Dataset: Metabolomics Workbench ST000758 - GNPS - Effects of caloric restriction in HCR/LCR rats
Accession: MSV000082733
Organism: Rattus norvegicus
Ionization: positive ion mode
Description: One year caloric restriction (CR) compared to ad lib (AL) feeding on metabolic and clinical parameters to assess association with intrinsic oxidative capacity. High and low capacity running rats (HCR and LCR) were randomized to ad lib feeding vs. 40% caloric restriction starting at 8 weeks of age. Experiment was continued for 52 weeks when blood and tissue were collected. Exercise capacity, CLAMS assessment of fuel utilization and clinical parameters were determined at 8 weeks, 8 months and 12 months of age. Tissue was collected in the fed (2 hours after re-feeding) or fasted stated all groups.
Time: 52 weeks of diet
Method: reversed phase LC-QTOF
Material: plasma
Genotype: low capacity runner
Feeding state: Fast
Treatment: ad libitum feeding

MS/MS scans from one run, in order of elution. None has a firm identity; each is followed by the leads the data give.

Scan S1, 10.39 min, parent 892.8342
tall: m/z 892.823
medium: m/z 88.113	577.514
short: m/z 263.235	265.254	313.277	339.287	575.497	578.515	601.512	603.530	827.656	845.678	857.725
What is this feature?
Composition C56H110NO6+; not identified further.

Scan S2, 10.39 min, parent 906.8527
tall: m/z 102.129
medium: m/z 536.368	537.374	538.372	577.514	766.601
short: m/z 74.099	88.112	369.347	370.356	382.310 [C26H40NO+]	398.264	578.513 [C36H68NO4+]	601.603	604.525	888.875
Annotation?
Ion formula probably C57H112NO6+. A better scan would help confirm this. Estimated probability 0.87.

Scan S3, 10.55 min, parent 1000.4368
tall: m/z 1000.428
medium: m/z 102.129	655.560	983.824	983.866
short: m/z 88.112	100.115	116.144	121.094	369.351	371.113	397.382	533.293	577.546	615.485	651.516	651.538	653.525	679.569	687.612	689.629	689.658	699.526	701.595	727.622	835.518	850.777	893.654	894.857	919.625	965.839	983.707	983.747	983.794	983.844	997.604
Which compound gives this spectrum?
By mass alone: 116.144 C7H18N+, 102.129 C6H16N+, 88.112 C5H14N+.

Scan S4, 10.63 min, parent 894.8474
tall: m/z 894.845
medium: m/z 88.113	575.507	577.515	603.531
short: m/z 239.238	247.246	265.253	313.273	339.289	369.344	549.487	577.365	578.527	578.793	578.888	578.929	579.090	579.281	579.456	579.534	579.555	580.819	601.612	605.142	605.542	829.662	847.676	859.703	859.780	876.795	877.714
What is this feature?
Composition C56H112NO6+; not identified further.

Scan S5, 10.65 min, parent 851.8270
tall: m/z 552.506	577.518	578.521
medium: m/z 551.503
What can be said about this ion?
Ion formula probably C54H108NO5+. The selected precursor is its M+1 isotope peak.

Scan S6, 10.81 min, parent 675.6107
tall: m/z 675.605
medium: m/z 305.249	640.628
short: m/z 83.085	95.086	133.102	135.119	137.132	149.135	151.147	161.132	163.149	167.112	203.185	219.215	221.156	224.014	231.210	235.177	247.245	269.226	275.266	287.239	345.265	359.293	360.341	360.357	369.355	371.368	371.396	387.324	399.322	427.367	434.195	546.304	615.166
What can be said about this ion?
By mass alone: 163.149 C12H19+, 137.132 C10H17+, 133.102 C10H13+, 95.086 C7H11+, 83.085 C6H11+.

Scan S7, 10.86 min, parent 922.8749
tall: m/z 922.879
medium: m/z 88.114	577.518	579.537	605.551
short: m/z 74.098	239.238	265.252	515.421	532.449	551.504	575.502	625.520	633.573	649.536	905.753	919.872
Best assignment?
Ion formula probably C58H116NO6+. A better scan would help confirm this.

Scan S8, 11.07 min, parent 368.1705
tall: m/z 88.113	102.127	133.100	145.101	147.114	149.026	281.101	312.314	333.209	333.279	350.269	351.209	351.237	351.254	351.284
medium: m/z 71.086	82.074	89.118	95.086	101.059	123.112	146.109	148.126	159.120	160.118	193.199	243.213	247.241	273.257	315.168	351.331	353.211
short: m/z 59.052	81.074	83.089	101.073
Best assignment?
By mass alone: 145.101 C11H13+, 95.086 C7H11+, 71.086 C5H11+.

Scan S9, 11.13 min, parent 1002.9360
tall: m/z 1002.939 [C64H124NO6+ precursor]
medium: m/z 88.113
short: m/z 362.175	369.351 [C27H45+]	370.355	577.519 [C37H69O4+]	942.811	943.756	961.805	968.032	984.975	984.999	999.708
What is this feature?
Ion formula probably C64H124NO6+. A better scan would help confirm this. Estimated probability 0.77.

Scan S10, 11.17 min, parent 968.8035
tall: m/z 369.353 [C27H45+]	968.804 [C64H106NO5+ precursor]
medium: m/z 583.432 [C37H59O5+]	951.777 [C64H103O5+ (NH3 lost)]
short: m/z 603.529	669.585	963.848
Identity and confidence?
Ion formula probably C64H106NO5+. Estimated probability 0.56.

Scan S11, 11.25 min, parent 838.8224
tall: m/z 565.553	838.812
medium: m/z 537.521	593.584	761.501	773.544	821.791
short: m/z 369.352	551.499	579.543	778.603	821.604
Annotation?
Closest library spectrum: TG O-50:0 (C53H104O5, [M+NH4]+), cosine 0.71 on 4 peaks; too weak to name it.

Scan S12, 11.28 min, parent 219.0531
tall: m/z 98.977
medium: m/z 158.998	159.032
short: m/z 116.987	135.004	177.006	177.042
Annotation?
Likely metal adduct ion. Estimated probability 0.60.

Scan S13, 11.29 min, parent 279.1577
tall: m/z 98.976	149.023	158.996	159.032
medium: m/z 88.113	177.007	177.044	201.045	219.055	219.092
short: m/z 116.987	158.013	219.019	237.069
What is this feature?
Reads as calcium adduct ion (CaC10H27N2O4+). Estimated probability 0.73.

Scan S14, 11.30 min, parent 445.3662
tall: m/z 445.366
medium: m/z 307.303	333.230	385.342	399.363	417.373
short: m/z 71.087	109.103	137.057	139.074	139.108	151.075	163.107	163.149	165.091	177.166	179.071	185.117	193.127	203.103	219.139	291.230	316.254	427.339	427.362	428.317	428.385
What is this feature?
Ion formula probably C29H49O3+.

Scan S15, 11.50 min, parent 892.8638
tall: m/z 593.584 [C39H77O3+]	619.598	892.864 [C57H114NO5+ precursor]
medium: m/z 577.515	591.571 [C39H75O3+]	621.618 [C41H81O3+]	875.840 [C57H111O5+ (NH3 lost)]
short: m/z 827.650	845.664	857.712
What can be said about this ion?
Composition C57H114NO5+; not identified further. Likely class: Glycerolipids. A better scan would help confirm this. Estimated probability 0.91.

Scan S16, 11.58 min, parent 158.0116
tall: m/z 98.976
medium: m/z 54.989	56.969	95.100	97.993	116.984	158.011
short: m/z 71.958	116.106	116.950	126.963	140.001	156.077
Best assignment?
Likely inorganic or metal-containing ion. Estimated probability 0.80.
